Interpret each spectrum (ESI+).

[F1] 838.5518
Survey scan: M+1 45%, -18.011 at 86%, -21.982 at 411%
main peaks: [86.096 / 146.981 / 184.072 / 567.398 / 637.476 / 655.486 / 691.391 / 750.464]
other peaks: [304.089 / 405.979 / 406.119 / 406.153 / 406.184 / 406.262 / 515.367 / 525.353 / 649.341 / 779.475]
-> A weak lead: PC 36:3;O2, C44H82NO10P, [M+Na]+. This ion alone may not settle the call. Observed at 8.6 min. Collision energy 27.
Peak formulas, by exact mass: 779.475 C41H73NaO10P+ loss of C3H9N | 750.464 C39H70NNaO9P+ loss of C5H12O | 146.981 C2H5NaO4P+ | 86.096 C5H12N+

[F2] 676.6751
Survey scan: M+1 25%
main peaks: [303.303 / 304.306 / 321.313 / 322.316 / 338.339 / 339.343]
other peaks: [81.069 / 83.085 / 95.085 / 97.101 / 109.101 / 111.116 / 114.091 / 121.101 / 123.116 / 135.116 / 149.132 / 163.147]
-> Composition C44H87N2O2+; not identified further. The selected precursor is its M+1 isotope peak. Observed at 8.6 min. Collision energy 27.

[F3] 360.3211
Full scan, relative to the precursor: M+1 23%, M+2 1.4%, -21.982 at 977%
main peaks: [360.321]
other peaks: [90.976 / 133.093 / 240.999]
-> Tentative composition C22H43NNaO+. This ion alone may not settle the call. Observed at 8.6 min. Collision energy 27.

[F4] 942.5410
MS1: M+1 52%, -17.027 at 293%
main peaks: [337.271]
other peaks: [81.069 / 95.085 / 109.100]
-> Tentative composition C45H86NO15P2+. This ion alone may not settle the call. Observed at 8.6 min. Collision energy 27.
Peak formulas, by exact mass: 337.271 C21H37O3+

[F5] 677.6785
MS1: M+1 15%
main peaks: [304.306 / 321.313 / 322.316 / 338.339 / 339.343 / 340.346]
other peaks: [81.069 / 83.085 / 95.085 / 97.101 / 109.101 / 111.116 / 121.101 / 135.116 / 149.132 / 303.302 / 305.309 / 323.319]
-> The ion at 339.343 would be the monomer if this is a proton-bound dimer. By mass alone: 149.132 C11H17+, 135.116 C10H15+, 121.101 C9H13+, 111.116 C8H15+, 109.101 C8H13+, 97.101 C7H13+, 95.085 C7H11+, 83.085 C6H11+, 81.069 C6H9+. Observed at 8.6 min. Collision energy 27.

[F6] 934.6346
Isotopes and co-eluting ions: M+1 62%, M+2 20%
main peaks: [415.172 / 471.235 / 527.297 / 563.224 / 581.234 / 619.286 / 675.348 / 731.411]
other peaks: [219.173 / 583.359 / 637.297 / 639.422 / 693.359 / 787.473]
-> Tentatively CC(C)(C)c1cc(CCC(=O)OCC(CO)(COC(=O)CCc2cc(C(C)(C)C)c(O)c(C(C)(C)C)c2)COC(=O)CCc2cc(C(C)(C)C)c(O)c(C(C)(C)C)c2)cc(C(C)(C)C)c1O (C56H84O10, [M+NH4]+). Observed at 8.6 min. Collision energy 27.
Chance of each structure for C56H84O10 [M+NH4]+: CC(C)(C)c1cc(CCC(=O)OCC(CO)(COC(=O)CCc2cc(C(C)(C)C)c(O)c(C(C)(C)C)c2)COC(=O)CCc2cc(C(C)(C)C)c(O)c(C(C)(C)C)c2)cc(C(C)(C)C)c1O, p=0.70 | none of these, p=0.30
Peak formulas, by exact mass: 639.422 C39H59O7+ | 637.297 C36H45O10+ | 583.359 C35H51O7+ | 581.234 C32H37O10+ | 527.297 C31H43O7+ | 471.235 C27H35O7+ | 415.172 C23H27O7+ | 219.173 C15H23O+

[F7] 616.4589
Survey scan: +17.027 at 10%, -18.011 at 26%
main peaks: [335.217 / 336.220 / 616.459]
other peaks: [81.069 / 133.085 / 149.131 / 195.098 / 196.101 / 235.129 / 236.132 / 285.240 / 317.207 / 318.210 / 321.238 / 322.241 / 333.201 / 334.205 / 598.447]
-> Ion C36H64NaO6+, likely [M+Na]+ of C36H64O6; structure open. The selected precursor is its M+1 isotope peak. Observed at 8.6 min. Collision energy 27.

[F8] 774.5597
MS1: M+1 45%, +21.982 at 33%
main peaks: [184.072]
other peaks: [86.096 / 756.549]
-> Ion C42H81NO9P+, likely [M+H]+ of C42H80NO9P; structure open. Observed at 8.6 min. Collision energy 27.
Peak formulas, by exact mass: 184.072 C5H15NO4P+

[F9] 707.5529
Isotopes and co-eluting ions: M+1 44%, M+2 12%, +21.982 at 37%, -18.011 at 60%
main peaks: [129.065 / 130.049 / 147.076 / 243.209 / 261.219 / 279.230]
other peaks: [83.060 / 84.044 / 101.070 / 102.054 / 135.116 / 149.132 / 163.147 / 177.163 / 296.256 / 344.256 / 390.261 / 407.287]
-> Tentative composition C41H75N2O7+. Observed at 8.6 min. Collision energy 27.
Peak formulas, by exact mass: 407.287 C23H39N2O4+ | 390.261 C23H36NO4+ | 344.256 C22H34NO2+ | 296.256 C18H34NO2+ | 279.230 C18H31O2+ | 261.219 C18H29O+ | 243.209 C18H27+ | 177.163 C13H21+ | 163.147 C12H19+ | 149.132 C11H17+ | 147.076 C5H11N2O3+ | 135.116 C10H15+ | 130.049 C5H8NO3+ | 129.065 C5H9N2O2+ | 102.054 C4H8NO2+ | 101.070 C4H9N2O+ | 84.044 C4H6NO+ | 83.060 C4H7N2+

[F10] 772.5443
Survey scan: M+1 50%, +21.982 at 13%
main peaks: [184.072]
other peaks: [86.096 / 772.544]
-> Probably PC 34:3;O, C42H78NO9P, as [M+H]+. Observed at 8.6 min. Collision energy 27.
Peak formulas, by exact mass: 772.544 C42H79NO9P+ (precursor) | 184.072 C5H15NO4P+

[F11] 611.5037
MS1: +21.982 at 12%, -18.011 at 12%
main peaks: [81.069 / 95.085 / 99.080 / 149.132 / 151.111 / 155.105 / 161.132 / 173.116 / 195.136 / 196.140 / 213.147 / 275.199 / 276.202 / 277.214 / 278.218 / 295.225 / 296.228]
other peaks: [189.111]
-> Ion C36H68NO6+, likely [M+NH4]+ of C36H64O6; structure open. The selected precursor is its M+1 isotope peak. Observed at 8.6 min. Collision energy 27.

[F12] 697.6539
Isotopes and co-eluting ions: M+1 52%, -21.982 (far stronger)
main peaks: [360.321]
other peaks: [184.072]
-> Tentative composition C44H86N2NaO2+. Observed at 8.6 min. Collision energy 27.

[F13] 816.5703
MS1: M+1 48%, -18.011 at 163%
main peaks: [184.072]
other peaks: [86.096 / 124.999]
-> Probably PC 36:3;O2, C44H82NO10P, as [M+H]+. Observed at 8.7 min. Collision energy 27.
Peak formulas, by exact mass: 184.072 C5H15NO4P+

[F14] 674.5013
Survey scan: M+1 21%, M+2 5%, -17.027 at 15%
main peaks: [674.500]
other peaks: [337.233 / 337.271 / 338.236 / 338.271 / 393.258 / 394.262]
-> Tentative composition C39H70NaO7+. Observed at 8.7 min. Collision energy 27.

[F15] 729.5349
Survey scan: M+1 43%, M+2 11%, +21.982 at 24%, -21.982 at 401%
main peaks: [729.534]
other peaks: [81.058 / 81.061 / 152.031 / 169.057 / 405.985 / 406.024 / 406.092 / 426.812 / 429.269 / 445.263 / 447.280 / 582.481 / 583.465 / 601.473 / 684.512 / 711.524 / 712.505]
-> Ion C41H74N2NaO7+, likely [M+Na]+ of C41H74N2O7; structure open. Observed at 8.7 min. Collision energy 27.
Peak formulas, by exact mass: 729.534 C41H74N2NaO7+ (precursor) | 712.505 C41H71NNaO7+ loss of NH3 | 711.524 C41H72N2NaO6+ loss of H2O | 684.512 C40H71NNaO6+ loss of CH3NO | 445.263 C23H38N2NaO5+ | 429.269 C23H38N2NaO4+ | 169.057 C5H10N2NaO3+ | 152.031 C5H7NNaO3+

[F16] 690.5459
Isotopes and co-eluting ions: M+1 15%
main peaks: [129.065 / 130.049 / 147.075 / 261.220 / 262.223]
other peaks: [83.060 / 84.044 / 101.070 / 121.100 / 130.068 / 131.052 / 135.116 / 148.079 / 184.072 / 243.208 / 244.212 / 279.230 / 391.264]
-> Ion C41H73N2O6+, likely [M+H]+ of C41H72N2O6; structure open. The selected precursor is its M+1 isotope peak. Observed at 8.7 min. Collision energy 27.

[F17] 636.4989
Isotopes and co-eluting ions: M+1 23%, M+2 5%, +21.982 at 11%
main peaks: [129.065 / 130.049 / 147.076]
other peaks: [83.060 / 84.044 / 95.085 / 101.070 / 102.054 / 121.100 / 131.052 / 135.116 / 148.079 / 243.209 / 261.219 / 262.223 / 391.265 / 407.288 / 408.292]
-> Ion C37H67N2O6+, likely [M+H]+ of C37H66N2O6; structure open. Likely class: Carboxylic acids and derivatives. The selected precursor is its M+1 isotope peak. Observed at 8.7 min. Collision energy 27.

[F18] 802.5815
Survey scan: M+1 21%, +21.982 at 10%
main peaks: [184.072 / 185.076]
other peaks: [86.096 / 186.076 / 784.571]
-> Probably PC 36:3;O, C44H82NO9P, as [M+H]+. The selected precursor is its M+2 isotope peak. Observed at 8.7 min. Collision energy 27.

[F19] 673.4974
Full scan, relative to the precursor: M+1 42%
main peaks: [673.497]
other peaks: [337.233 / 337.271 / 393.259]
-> Ion C39H70NaO7+, likely [M+Na]+ of C39H70O7; structure open. Observed at 8.7 min. Collision energy 27.

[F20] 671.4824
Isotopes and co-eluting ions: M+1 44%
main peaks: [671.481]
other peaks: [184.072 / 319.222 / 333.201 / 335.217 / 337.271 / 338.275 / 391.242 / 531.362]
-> Tentative composition C39H68NaO7+. Observed at 8.8 min. Collision energy 27.
Peak formulas, by exact mass: 671.481 C39H68NaO7+ (precursor) | 391.242 C21H36NaO5+ | 335.217 C18H32NaO4+ | 319.222 C18H32NaO3+

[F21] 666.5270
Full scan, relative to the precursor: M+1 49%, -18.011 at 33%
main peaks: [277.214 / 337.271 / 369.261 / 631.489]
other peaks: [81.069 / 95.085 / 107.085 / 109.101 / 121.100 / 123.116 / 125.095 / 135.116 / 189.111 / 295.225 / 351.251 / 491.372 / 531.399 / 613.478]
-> Tentative composition C39H72NO7+. Observed at 8.8 min. Collision energy 27.
Peak formulas, by exact mass: 631.489 C39H67O6+ loss of H2O + NH3 | 613.478 C39H65O5+ loss of 2 H2O + NH3 | 491.372 C30H51O5+ | 369.261 C21H37O5+ | 351.251 C21H35O4+ | 337.271 C21H37O3+ | 295.225 C18H31O3+ | 277.214 C18H29O2+ | 189.111 C9H17O4+ | 135.116 C10H15+ | 125.095 C8H13O+ | 123.116 C9H15+ | 121.100 C9H13+ | 109.101 C8H13+ | 107.085 C8H11+ | 95.085 C7H11+ | 81.069 C6H9+

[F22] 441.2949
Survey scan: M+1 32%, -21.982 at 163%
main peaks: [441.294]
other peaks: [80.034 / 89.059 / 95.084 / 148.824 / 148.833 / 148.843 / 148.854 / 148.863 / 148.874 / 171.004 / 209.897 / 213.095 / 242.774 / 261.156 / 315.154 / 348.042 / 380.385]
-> Tentative composition C26H42NaO4+. This scan alone may not settle the call. Observed at 8.8 min. Collision energy 27.

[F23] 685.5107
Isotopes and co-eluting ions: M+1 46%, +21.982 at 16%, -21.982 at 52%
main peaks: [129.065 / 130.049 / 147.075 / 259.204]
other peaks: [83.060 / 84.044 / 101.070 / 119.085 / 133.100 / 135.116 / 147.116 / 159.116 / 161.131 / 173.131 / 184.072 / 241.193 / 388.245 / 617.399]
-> Ion C39H70N2NaO6+, likely [M+Na]+ of C39H70N2O6; structure open. This ion alone may not settle the call. Observed at 8.8 min. Collision energy 27.
Peak formulas, by exact mass: 184.072 C10H11NNaO+ | 173.131 C13H17+ | 161.131 C12H17+ | 159.116 C12H15+ | 147.116 C11H15+ | 147.075 C5H11N2O3+ | 135.116 C10H15+ | 133.100 C10H13+ | 130.049 C5H8NO3+ | 129.065 C5H9N2O2+ | 119.085 C9H11+ | 101.070 C4H9N2O+ | 84.044 C4H6NO+ | 83.060 C4H7N2+

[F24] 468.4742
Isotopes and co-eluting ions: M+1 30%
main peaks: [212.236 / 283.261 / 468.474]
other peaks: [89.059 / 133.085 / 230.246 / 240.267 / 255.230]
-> Tentative composition C30H62NO2+. Observed at 8.9 min. Collision energy 27.
Peak formulas, by exact mass: 468.474 C30H62NO2+ (precursor) | 283.261 C18H35O2+ | 240.267 C16H34N+ | 230.246 C14H32NO+ | 212.236 C14H30N+

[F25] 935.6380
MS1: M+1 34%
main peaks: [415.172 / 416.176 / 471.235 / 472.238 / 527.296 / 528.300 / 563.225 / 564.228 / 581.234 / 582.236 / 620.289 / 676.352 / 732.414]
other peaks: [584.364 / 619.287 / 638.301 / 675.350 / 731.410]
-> Tentatively CC(C)(C)c1cc(CCC(=O)OCC(CO)(COC(=O)CCc2cc(C(C)(C)C)c(O)c(C(C)(C)C)c2)COC(=O)CCc2cc(C(C)(C)C)c(O)c(C(C)(C)C)c2)cc(C(C)(C)C)c1O (C56H84O10, [M+NH4]+). The selected precursor is its M+1 isotope peak. Observed at 8.9 min. Collision energy 27.

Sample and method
Organism or sample type: Helicoverpa armigera
Acquired on: Thermo Fusion Tribrid Orbitrap
Material: whole larvae
Time: early response (0.5-6 h)
Treatment: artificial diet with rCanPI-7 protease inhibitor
Method: positive mode
Medium: artificial diet
Sample: sample source: Early
Data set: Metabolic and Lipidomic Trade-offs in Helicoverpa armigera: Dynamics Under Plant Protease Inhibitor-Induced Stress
